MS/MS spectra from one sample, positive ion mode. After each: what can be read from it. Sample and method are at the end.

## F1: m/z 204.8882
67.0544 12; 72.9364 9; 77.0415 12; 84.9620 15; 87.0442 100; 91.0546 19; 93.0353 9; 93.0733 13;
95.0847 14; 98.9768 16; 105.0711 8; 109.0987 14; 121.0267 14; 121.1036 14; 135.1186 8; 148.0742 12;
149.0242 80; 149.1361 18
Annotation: No formula scored well. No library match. tR 22.3 min.

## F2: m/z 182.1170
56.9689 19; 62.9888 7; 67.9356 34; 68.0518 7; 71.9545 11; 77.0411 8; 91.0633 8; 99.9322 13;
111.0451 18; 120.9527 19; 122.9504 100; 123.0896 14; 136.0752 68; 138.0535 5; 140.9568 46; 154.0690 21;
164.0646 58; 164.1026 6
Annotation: Ion C10H16NO2+, likely [M+H]+ of C10H15NO2; structure open. Some main peaks are unassigned, so the spectrum may be mixed. tR 22.1 min.

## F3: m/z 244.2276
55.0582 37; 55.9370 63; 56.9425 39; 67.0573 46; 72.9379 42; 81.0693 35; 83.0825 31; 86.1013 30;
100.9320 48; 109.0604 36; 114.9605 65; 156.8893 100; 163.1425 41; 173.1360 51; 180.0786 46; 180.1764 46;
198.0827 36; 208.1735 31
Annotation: No formula scored well. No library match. tR 22.2 min.

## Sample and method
Source given for the study: vinegar
Mass spectrometer: Agilent 5977B,  TripleTOF5600
Material: commercial vinegar
Title: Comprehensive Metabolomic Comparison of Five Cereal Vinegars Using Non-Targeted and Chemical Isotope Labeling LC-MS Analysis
